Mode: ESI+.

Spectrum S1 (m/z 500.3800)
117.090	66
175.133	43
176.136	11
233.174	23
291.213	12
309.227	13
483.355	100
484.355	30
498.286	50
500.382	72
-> Ion formula probably C24H54NO9+. This scan alone may not settle the call. It comes off at 262 s.

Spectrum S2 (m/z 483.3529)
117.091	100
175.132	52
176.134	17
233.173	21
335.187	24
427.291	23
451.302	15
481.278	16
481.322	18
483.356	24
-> Ion formula probably C24H51O9+. It comes off at 262 s.

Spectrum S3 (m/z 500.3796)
117.091	100 C6H13O2+
142.027	12
175.132	56 C9H19O3+
233.175	37 C12H25O4+
309.228	18 C15H33O6+
483.352	94 C24H51O9+ (loss of NH3)
484.359	30
497.210	12
498.284	19
500.380	53 precursor
-> [M+NH4]+ of C24H50O9; probably PPG (8), CC(O)COC(C)COC(C)COC(C)COC(C)COC(C)COC(C)COC(C)CO or a near isomer. Likely class: Organooxygen compounds. It comes off at 263 s.
Candidates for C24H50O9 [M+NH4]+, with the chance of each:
  PPG (8), CC(O)COC(C)COC(C)COC(C)COC(C)COC(C)COC(C)COC(C)CO 0.43
  CC(O)COC(C)COC(C)COC(C)COCC(C)OCC(C)OCC(C)OCC(C)O 0.08
  OCCCOCCCOCCCOCCCOCCCOCCCOCCCOCCCO 0.04
  none of these 0.45

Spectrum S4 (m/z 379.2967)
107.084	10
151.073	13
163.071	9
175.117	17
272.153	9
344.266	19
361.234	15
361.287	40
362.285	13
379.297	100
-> Ion formula probably C22H39N2O3+. This scan alone may not settle the call. It comes off at 263 s.

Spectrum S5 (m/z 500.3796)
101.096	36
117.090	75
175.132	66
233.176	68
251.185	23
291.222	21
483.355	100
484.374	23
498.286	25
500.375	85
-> Ion formula C24H54NO9+; adduct and structure open. This scan alone may not settle the call. It comes off at 264 s.

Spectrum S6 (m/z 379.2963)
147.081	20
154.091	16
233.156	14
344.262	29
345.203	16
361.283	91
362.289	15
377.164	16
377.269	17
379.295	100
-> Ion formula probably C22H39N2O3+. This scan alone may not settle the call. It comes off at 264 s.

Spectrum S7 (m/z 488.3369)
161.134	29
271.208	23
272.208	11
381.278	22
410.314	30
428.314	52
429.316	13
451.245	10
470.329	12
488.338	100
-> Ion formula probably C29H46NO5+. It comes off at 264 s.

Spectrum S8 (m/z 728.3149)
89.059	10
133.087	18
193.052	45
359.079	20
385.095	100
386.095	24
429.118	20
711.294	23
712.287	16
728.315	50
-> Low-mass fragments fit 89.059 C4H9O2+. Formula: undetermined. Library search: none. It comes off at 264 s.

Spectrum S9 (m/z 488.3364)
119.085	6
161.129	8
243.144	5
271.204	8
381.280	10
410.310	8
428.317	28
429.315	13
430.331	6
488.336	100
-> Ion formula probably C29H46NO5+. It comes off at 265 s.

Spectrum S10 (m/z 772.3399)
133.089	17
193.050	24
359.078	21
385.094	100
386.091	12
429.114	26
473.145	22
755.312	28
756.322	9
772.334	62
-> Losses from the precursor: NH3 to 755.312. Formula: undetermined. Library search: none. It comes off at 265 s.

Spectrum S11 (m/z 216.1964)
131.091	3
143.014	3
156.174	8 C10H22N+ (loss of C2H4O2)
157.178	3
174.185	73 C10H24NO+ (loss of C2H2O)
175.190	8
192.985	3
198.182	15
199.192	3
216.196	100 precursor
-> C12H26NO2+; most likely C12H25NO2 as [M+H]+. No structure assigned. This scan alone may not settle the call. It comes off at 266 s.
Candidates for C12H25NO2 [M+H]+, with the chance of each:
  CC(=O)NCCCCCCCCCCO (in silico) 0.09
  CCCCCCCCN(CCO)C(C)=O (in silico) 0.05
  none of these 0.86

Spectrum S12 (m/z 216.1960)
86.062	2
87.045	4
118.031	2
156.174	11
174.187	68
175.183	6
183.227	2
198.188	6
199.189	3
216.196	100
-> Ion formula C12H26NO2+; adduct and structure open. This scan alone may not settle the call. It comes off at 266 s.

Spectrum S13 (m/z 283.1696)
107.049	100 C7H7O+
108.053	12
109.101	5 C8H13+
133.064	13 C9H9O+
147.082	15
189.127	18 C13H17O+ (loss of C6H6O)
223.118	8
250.147	6
265.159	13 C19H21O+ (loss of H2O)
283.169	76 precursor
-> Ion formula C19H23O2+; adduct and structure open. This scan alone may not settle the call. It comes off at 267 s.
Candidates, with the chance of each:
  Androsta-1, 4, 6-triene-3, 17-dione, CC12C=CC(=O)C=C1C=CC1C2CCC2(C)C(=O)CCC12 as [M+H]+ 0.36
  CC12C=CC(=O)C=C1CCC1C2=CCC2(C)C(=O)CCC12 as [M+H]+ 0.11
  Testolactone, CC12CCC3C(CCC4=CC(=O)C=CC43C)C1CCC(=O)O2 as [M+H-H2O]+ 0.04
  none of these 0.49

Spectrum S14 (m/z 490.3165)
120.064	11 C4H10NO3+
147.116	10 C11H15+
213.165	6 C16H21+
325.252	14 C23H33O+
353.245	9 C24H33O2+
371.256	10 C24H35O3+
428.318	6 C27H42NO3+ (loss of CH2O3)
472.306	8 C28H42NO5+ (loss of H2O)
488.337	16
490.317	100 precursor
-> Ion formula C28H44NO6+; adduct and structure open. Likely class: Steroids and steroid derivatives. It comes off at 268 s.

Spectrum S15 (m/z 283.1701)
107.049	100 C7H7O+
107.084	4
108.050	3
133.061	5
147.079	13
148.084	5
161.100	3
189.129	15
253.131	3
283.173	20
-> Ion formula probably C19H23O2+. This scan alone may not settle the call. It comes off at 268 s.
Candidates, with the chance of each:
  Androsta-1, 4, 6-triene-3, 17-dione, CC12C=CC(=O)C=C1C=CC1C2CCC2(C)C(=O)CCC12 as [M+H]+ 0.32
  CC12C=CC(=O)C=C1CCC1C2=CCC2(C)C(=O)CCC12 as [M+H]+ 0.10
  Testolactone, CC12CCC3C(CCC4=CC(=O)C=CC43C)C1CCC(=O)O2 as [M+H-H2O]+ 0.03
  none of these 0.55

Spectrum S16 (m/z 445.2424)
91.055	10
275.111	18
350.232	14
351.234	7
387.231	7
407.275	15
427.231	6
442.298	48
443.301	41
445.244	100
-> Losses from the precursor: H2O to 427.231. Low-mass fragments fit 91.055 C7H7+. Often a marker: 91.055 (benzyl or tropylium); isomers are possible. Formula: undetermined. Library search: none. It comes off at 269 s.

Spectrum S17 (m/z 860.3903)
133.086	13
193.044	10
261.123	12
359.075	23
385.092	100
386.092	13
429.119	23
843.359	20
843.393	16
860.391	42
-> Losses from the precursor: NH3 to 843.359. Formula: undetermined. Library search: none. It comes off at 269 s.

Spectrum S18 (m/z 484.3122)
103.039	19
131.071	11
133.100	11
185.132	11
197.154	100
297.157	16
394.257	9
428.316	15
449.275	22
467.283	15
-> Losses from the precursor: H2O + NH3 to 449.275. Low-mass fragments fit 103.039 C4H7O3+. Ranked ion formulas (unconfirmed): C22H46NO10+, score 0.45. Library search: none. It comes off at 270 s.

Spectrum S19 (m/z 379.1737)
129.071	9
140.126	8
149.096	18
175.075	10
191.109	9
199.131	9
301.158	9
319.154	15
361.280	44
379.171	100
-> Ion formula probably C18H28NaO7+. This scan alone may not settle the call. It comes off at 271 s.

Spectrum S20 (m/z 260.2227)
86.059	9 C4H8NO+
156.172	8
188.959	4
198.185	100 C12H24NO+ (loss of C2H6O2)
199.191	22
218.209	5
225.119	4
227.086	4
243.133	4
260.221	20 precursor
-> C14H30NO3+; most likely C14H29NO3 as [M+H]+. No structure assigned. This scan alone may not settle the call. It comes off at 271 s.
Candidates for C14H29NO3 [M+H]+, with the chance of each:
  N-[2-(2-hydroxyethoxy)ethyl]decanamide, CCCCCCCCCC(=O)NCCOCCO 0.14
  N-[2-(2-hydroxyethoxy)ethyl]-N-octylacetamide, CCCCCCCCN(CCOCCO)C(C)=O 0.05
  N-[3-(2-hydroxyethoxy)propyl]nonanamide, CCCCCCCCC(=O)NCCCOCCO 0.04
  none of these 0.77

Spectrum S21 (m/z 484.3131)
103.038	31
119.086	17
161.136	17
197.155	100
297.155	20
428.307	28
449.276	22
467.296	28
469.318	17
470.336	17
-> Losses from the precursor: H2O + NH3 to 449.276. Low-mass fragments fit 119.086 C9H11+, 103.038 C4H7O3+. Formula: undetermined. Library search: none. It comes off at 272 s.

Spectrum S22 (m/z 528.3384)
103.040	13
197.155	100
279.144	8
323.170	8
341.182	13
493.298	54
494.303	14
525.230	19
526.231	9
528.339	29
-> Low-mass fragments fit 103.040 C4H7O3+. Formula: undetermined. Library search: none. It comes off at 272 s.

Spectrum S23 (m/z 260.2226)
79.023	4
156.174	14 C10H22N+
197.912	5
198.185	100 C12H24NO+ (loss of C2H6O2)
199.187	13
201.184	5 C12H25O2+ (loss of C2H5NO)
218.210	7 C12H28NO2+ (loss of C2H2O)
219.219	5
237.785	5
260.223	20 precursor
-> C14H30NO3+; most likely C14H29NO3 as [M+H]+. No structure assigned. This scan alone may not settle the call. It comes off at 272 s.
Candidates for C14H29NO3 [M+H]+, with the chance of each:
  N-[2-(2-hydroxyethoxy)ethyl]decanamide, CCCCCCCCCC(=O)NCCOCCO 0.14
  N-[2-(2-hydroxyethoxy)ethyl]-N-octylacetamide, CCCCCCCCN(CCOCCO)C(C)=O 0.05
  N-[3-(2-hydroxyethoxy)propyl]nonanamide, CCCCCCCCC(=O)NCCCOCCO 0.04
  none of these 0.77

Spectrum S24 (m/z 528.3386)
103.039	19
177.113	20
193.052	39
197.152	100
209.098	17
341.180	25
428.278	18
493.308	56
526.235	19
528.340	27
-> Low-mass fragments fit 103.039 C4H7O3+. Formula: undetermined. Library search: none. It comes off at 273 s.

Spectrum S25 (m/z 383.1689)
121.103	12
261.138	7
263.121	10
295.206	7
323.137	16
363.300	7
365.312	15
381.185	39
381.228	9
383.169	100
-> Ion formula probably C17H28NaO8+. This scan alone may not settle the call. It comes off at 274 s.

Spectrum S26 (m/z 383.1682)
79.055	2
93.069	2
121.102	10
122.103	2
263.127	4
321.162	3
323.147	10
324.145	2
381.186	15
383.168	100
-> Ion formula probably C17H28NaO8+. This scan alone may not settle the call. It comes off at 276 s.

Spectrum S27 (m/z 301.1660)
79.054	25 C6H7+
93.070	32 C7H9+
107.089	18
121.102	100 C9H13+
122.106	21
133.082	12
161.133	12 C12H17+
165.091	19 C10H13O2+
193.091	11
288.065	9
-> C15H25O6+; most likely C15H24O6 as [M+H]+. No structure assigned. This scan alone may not settle the call. It comes off at 276 s.

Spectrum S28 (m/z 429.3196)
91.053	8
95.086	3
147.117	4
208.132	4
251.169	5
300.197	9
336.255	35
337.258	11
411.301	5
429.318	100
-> Low-mass fragments fit 147.117 C11H15+, 95.086 C7H11+. Formula: undetermined. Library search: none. It comes off at 276 s.

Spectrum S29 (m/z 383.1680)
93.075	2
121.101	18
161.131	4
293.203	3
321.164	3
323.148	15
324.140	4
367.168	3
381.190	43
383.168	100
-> Ion formula probably C17H28NaO8+. This scan alone may not settle the call. It comes off at 277 s.

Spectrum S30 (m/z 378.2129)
79.055	12 C6H7+
93.068	8
121.102	100 C9H13+
122.105	11
161.132	12 C12H17+
177.127	10 C12H17O+
237.154	11
239.165	8 C14H23O3+
299.188	23
301.164	46 C15H25O6+ (loss of C2H7NO2)
-> Ion formula C17H32NO8+; adduct and structure open. This scan alone may not settle the call. It comes off at 277 s.

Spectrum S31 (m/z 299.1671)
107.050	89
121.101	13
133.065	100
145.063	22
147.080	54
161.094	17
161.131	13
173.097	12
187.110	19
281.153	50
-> Ranked ion formulas (unconfirmed): C16H27O3S+, score 0.56. Under C16H27O3S+: assigned ions: 147.080 C10H11O+, 133.065 C9H9O+, 121.101 C9H13+, 107.050 C7H7O+. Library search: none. It comes off at 280 s.

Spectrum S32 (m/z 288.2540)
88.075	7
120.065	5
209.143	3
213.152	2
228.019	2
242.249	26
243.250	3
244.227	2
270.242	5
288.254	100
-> C16H34NO3+; most likely C16H33NO3 as [M+H]+. No structure assigned. It comes off at 281 s.

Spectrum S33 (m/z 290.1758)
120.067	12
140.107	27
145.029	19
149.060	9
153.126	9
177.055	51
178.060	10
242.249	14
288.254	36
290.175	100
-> Ion formula probably C17H24NO3+. It comes off at 285 s.

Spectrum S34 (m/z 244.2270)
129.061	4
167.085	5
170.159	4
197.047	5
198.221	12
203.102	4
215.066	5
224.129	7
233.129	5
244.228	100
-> Ion formula probably C14H30NO2+. It comes off at 285 s.

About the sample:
Organism: Homo sapiens
Instrument: maXis impact HD
Study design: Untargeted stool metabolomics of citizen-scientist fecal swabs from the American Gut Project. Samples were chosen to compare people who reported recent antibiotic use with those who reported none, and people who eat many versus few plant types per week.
Material: stool (fecal swab)
Extract: 90% ethanol-water
Method: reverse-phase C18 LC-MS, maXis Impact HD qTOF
Project: American Gut Phase 1 - Metabolomics
